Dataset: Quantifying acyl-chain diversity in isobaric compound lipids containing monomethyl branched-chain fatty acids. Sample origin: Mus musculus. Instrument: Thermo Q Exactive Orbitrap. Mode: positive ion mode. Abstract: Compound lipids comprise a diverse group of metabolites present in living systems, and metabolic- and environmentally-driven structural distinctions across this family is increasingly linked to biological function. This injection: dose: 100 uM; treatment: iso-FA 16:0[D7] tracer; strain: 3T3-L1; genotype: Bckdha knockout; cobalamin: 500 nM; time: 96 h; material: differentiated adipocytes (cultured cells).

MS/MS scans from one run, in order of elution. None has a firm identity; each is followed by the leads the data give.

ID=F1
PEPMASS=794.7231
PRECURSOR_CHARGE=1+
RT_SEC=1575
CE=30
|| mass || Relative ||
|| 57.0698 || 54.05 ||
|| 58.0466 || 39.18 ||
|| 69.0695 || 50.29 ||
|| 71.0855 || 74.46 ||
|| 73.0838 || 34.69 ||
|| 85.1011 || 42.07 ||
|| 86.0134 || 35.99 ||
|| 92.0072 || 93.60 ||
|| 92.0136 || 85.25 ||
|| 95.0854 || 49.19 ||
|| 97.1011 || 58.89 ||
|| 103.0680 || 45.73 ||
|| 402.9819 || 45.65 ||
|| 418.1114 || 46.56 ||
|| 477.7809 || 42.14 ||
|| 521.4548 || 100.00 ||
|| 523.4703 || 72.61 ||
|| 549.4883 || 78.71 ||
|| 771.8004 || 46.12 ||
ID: Tentative composition C49H96NO6+. Likely class: Glycerolipids.
Peaks: 57.0698 = C4H9+; 69.0695 = C5H9+; 71.0855 = C5H11+; 85.1011 = C6H13+; 95.0854 = C7H11+; 97.1011 = C7H13+; 521.4548 = C33H61O4+; 523.4703 = C33H63O4+; 549.4883 = C35H65O4+

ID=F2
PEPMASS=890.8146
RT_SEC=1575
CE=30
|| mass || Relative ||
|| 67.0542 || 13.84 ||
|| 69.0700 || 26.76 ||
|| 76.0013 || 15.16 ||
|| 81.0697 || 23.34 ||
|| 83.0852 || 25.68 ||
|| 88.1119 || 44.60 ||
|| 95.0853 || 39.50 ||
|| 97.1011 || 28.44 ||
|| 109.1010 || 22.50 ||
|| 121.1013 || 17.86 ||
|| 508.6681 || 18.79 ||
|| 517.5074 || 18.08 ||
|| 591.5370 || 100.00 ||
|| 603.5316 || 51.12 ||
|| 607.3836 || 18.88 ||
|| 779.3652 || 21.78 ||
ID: Composition C56H108NO6+; not identified further.
Peaks: 67.0542 = C5H7+; 69.0700 = C5H9+; 81.0697 = C6H9+; 83.0852 = C6H11+; 95.0853 = C7H11+; 97.1011 = C7H13+; 109.1010 = C8H13+; 121.1013 = C9H13+; 603.5316 = C39H71O4+

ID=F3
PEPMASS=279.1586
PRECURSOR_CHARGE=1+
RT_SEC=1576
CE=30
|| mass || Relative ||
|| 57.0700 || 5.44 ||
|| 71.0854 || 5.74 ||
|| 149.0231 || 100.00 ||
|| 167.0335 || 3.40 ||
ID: [M+H]+ of C16H22O4; best candidate, uncertain: MEHP, CCCCC(CC)COC(=O)c1ccccc1C(=O)O.
Candidates for C16H22O4 [M+H]+, with the chance of each: 66% MEHP, CCCCC(CC)COC(=O)c1ccccc1C(=O)O; 4% Octyl hydrogen phthalate, CCCCCCCCOC(=O)c1ccccc1C(=O)O; 30% not listed
Peaks: 57.0700 = C4H9+; 71.0854 = C5H11+; 149.0231 = C8H5O3+ loss of C8H18O

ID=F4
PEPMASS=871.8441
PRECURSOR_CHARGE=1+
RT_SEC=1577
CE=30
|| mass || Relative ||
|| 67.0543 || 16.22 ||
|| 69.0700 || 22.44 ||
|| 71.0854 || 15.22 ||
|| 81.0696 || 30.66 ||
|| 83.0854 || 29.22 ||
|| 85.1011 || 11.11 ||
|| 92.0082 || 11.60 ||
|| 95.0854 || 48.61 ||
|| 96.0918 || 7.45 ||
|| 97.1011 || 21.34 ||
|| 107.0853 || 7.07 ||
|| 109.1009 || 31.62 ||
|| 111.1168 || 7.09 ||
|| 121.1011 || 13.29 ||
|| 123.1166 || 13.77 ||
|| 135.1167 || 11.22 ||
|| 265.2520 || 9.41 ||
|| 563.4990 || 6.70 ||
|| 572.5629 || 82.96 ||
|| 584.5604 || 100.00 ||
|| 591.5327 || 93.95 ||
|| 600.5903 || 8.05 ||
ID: Small ions: 135.1167 C10H15+, 123.1166 C9H15+, 121.1011 C9H13+, 111.1168 C8H15+, 109.1009 C8H13+, 107.0853 C8H11+, 97.1011 C7H13+, 95.0854 C7H11+, 85.1011 C6H13+, 83.0854 C6H11+, 81.0696 C6H9+, 71.0854 C5H11+, 69.0700 C5H9+, 67.0543 C5H7+.

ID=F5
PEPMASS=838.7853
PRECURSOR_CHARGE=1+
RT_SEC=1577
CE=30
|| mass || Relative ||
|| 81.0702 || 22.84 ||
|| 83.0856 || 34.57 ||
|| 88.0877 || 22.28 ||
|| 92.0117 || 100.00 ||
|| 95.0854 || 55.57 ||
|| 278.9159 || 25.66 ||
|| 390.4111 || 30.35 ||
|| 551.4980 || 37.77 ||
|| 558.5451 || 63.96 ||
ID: Tentative composition C52H104NO6+.
Peaks: 81.0702 = C6H9+; 83.0856 = C6H11+; 95.0854 = C7H11+; 558.5451 = C34H72NO4+

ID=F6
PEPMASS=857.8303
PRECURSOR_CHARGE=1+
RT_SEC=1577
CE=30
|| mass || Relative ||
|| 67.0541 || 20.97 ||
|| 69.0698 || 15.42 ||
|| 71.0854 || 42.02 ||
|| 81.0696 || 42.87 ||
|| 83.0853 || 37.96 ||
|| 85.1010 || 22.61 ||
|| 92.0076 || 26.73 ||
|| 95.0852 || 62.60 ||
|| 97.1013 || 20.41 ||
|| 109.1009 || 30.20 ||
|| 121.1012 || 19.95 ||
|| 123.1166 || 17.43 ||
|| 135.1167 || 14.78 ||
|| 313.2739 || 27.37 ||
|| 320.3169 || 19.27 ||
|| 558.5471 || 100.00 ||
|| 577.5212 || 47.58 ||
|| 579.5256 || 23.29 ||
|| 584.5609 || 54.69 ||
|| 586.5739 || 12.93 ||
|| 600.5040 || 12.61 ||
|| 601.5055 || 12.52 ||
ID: Small ions: 135.1167 C10H15+, 123.1166 C9H15+, 121.1012 C9H13+, 109.1009 C8H13+, 97.1013 C7H13+, 95.0852 C7H11+, 85.1010 C6H13+, 83.0853 C6H11+, 81.0696 C6H9+, 71.0854 C5H11+, 69.0698 C5H9+, 67.0541 C5H7+.

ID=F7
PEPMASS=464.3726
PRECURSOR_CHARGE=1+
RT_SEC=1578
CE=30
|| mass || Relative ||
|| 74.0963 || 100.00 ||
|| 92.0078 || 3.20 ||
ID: Tentative composition C28H50NO4+.
Peaks: 74.0963 = C4H12N+

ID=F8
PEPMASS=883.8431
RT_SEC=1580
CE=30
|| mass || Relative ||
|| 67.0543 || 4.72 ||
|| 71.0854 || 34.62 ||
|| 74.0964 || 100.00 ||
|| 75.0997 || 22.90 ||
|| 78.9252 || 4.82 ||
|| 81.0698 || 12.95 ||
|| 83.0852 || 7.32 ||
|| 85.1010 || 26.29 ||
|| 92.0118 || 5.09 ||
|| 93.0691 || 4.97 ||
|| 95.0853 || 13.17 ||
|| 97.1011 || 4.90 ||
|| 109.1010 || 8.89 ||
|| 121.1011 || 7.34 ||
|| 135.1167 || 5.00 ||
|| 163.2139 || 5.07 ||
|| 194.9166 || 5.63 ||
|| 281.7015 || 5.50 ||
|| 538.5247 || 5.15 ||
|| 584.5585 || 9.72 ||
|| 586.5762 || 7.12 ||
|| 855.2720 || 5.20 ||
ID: Small ions: 121.1011 C9H13+, 109.1010 C8H13+, 95.0853 C7H11+, 85.1010 C6H13+, 83.0852 C6H11+, 81.0698 C6H9+, 74.0964 C4H12N+, 71.0854 C5H11+. The spectrum may be mixed.

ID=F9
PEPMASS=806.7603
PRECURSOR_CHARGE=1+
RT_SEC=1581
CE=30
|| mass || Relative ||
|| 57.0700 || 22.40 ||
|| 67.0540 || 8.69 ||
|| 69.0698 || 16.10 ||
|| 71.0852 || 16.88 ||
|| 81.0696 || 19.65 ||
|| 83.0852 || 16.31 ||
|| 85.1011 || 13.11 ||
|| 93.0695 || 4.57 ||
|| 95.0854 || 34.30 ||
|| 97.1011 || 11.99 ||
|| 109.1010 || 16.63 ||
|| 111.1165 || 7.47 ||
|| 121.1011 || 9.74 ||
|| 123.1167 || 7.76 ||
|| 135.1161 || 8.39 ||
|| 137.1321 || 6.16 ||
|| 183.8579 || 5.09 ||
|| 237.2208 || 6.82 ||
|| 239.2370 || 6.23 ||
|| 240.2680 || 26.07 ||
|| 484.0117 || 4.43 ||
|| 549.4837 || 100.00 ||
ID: Composition C51H100NO5+; not identified further.
Peaks: 57.0700 = C4H9+; 67.0540 = C5H7+; 69.0698 = C5H9+; 71.0852 = C5H11+; 81.0696 = C6H9+; 83.0852 = C6H11+; 85.1011 = C6H13+; 93.0695 = C7H9+; 95.0854 = C7H11+; 97.1011 = C7H13+; 109.1010 = C8H13+; 111.1165 = C8H15+; 121.1011 = C9H13+; 123.1167 = C9H15+; 135.1161 = C10H15+; 137.1321 = C10H17+; 237.2208 = C16H29O+; 239.2370 = C16H31O+; 240.2680 = C16H34N+

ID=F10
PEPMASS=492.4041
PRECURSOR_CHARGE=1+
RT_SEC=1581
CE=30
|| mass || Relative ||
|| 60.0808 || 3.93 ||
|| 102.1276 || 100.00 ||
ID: Tentative composition C30H54NO4+.

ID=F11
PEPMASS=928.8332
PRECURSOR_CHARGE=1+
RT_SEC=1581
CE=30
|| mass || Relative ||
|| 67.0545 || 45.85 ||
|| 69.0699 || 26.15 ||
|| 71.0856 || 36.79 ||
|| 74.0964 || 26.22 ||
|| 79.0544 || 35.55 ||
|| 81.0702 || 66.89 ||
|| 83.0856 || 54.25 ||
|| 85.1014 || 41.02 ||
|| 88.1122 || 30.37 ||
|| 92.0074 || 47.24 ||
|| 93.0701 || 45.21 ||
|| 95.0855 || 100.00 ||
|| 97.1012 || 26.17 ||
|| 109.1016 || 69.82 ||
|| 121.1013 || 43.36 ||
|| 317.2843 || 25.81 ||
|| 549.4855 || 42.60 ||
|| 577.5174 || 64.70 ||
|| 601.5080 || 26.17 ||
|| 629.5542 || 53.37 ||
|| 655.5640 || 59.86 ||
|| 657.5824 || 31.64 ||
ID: Tentative composition C59H110NO6+.
Peaks: 67.0545 = C5H7+; 69.0699 = C5H9+; 71.0856 = C5H11+; 79.0544 = C6H7+; 81.0702 = C6H9+; 83.0856 = C6H11+; 85.1014 = C6H13+; 93.0701 = C7H9+; 95.0855 = C7H11+; 97.1012 = C7H13+; 109.1016 = C8H13+; 121.1013 = C9H13+; 317.2843 = C22H37O+; 549.4855 = C35H65O4+; 577.5174 = C37H69O4+; 655.5640 = C43H75O4+; 657.5824 = C43H77O4+

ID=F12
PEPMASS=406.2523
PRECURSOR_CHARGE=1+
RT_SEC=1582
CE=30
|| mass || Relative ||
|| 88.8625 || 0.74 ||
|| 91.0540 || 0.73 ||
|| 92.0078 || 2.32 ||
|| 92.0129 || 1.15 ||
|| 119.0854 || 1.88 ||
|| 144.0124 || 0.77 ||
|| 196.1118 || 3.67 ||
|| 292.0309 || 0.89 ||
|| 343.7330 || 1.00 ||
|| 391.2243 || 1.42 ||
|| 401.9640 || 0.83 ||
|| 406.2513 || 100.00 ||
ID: [M+H]+ of C30H31N; best candidate, uncertain: diAMS, CC(C)(c1ccccc1)c1ccc(Nc2ccc(C(C)(C)c3ccccc3)cc2)cc1.

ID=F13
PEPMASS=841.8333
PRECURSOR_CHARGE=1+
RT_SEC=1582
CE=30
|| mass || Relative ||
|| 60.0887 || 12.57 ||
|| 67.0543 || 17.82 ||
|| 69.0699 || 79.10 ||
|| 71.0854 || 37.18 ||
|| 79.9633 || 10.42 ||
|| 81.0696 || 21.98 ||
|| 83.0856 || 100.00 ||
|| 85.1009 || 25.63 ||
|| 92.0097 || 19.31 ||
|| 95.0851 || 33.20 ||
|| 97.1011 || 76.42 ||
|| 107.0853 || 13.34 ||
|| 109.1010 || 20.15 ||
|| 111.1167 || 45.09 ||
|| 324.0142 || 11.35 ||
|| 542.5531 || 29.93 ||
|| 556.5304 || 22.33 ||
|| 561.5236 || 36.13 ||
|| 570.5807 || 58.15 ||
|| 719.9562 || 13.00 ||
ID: Small ions: 111.1167 C8H15+, 109.1010 C8H13+, 107.0853 C8H11+, 97.1011 C7H13+, 95.0851 C7H11+, 85.1009 C6H13+, 83.0856 C6H11+, 81.0696 C6H9+, 71.0854 C5H11+, 69.0699 C5H9+, 67.0543 C5H7+.

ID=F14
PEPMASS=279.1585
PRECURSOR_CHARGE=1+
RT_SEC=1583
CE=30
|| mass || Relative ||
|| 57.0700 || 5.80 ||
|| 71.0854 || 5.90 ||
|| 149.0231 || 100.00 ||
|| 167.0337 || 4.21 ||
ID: [M+H]+ of C16H22O4; best candidate, uncertain: MEHP, CCCCC(CC)COC(=O)c1ccccc1C(=O)O.
Candidates for C16H22O4 [M+H]+, with the chance of each: 67% MEHP, CCCCC(CC)COC(=O)c1ccccc1C(=O)O; 4% Octyl hydrogen phthalate, CCCCCCCCOC(=O)c1ccccc1C(=O)O; 29% not listed
Peaks: 57.0700 = C4H9+; 71.0854 = C5H11+; 149.0231 = C8H5O3+ loss of C8H18O; 167.0337 = C8H7O4+ loss of C8H16

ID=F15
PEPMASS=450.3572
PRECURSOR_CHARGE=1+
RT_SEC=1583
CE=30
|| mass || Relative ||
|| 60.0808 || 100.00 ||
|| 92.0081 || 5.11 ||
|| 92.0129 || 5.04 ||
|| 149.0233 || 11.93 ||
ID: Composition C27H48NO4+; not identified further. A better scan would help confirm this.
Peaks: 60.0808 = C3H10N+; 149.0233 = C8H5O3+

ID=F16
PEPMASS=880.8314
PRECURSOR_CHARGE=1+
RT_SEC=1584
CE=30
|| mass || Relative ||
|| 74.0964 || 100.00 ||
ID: Composition C55H110NO6+; not identified further. A better scan would help confirm this.

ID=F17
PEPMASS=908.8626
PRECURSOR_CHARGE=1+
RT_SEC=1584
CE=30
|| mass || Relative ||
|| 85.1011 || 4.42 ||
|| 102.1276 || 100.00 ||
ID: Tentative composition C57H114NO6+.
Peaks: 85.1011 = C6H13+

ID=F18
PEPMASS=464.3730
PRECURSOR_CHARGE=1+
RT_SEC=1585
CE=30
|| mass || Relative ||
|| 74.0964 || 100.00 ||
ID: Tentative composition C28H50NO4+.
Peaks: 74.0964 = C4H12N+

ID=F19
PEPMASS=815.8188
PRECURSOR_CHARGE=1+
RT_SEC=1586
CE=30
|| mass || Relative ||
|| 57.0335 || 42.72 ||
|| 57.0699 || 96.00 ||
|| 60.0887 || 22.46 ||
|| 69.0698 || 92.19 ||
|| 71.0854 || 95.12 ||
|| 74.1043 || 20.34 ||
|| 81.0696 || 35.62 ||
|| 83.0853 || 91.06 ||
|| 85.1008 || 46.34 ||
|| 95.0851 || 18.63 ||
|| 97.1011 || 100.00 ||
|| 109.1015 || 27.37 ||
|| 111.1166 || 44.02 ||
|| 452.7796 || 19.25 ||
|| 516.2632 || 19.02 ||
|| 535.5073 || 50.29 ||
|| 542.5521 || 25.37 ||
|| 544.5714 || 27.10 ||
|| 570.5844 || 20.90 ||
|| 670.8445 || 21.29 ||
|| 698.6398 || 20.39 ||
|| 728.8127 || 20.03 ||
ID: Small ions: 111.1166 C8H15+, 109.1015 C8H13+, 97.1011 C7H13+, 95.0851 C7H11+, 85.1008 C6H13+, 83.0853 C6H11+, 81.0696 C6H9+, 71.0854 C5H11+, 69.0698 C5H9+, 57.0699 C4H9+, 57.0335 C3H5O+.

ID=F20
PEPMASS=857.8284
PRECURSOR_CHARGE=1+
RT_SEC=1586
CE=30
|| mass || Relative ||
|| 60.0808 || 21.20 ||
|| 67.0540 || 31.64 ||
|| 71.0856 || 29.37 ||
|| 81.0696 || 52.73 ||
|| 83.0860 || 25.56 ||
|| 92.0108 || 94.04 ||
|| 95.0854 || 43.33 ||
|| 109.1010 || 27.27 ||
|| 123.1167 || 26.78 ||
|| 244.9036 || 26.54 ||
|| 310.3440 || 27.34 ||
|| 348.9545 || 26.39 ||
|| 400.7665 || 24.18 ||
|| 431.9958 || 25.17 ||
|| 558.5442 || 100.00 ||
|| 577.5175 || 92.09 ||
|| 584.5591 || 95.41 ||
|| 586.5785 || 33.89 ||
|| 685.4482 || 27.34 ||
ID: Small ions: 123.1167 C9H15+, 109.1010 C8H13+, 95.0854 C7H11+, 83.0860 C6H11+, 81.0696 C6H9+, 71.0856 C5H11+, 67.0540 C5H7+, 60.0808 C3H10N+.

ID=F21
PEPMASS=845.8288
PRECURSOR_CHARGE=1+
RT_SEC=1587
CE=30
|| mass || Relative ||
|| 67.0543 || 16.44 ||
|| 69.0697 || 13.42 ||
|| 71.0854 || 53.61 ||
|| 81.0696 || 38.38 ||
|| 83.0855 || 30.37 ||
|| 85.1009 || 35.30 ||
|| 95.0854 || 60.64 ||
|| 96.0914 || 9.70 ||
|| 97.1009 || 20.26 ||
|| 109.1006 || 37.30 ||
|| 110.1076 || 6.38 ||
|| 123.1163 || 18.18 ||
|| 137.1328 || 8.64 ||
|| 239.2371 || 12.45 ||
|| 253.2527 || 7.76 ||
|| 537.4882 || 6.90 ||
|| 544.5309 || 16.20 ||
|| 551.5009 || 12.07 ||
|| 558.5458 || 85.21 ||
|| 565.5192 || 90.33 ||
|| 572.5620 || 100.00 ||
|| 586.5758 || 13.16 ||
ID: Small ions: 137.1328 C10H17+, 123.1163 C9H15+, 109.1006 C8H13+, 97.1009 C7H13+, 95.0854 C7H11+, 85.1009 C6H13+, 83.0855 C6H11+, 81.0696 C6H9+, 71.0854 C5H11+, 69.0697 C5H9+, 67.0543 C5H7+.

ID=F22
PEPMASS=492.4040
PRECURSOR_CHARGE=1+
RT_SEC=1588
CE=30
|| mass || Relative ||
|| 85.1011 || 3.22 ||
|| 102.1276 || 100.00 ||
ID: Tentative composition C30H54NO4+.
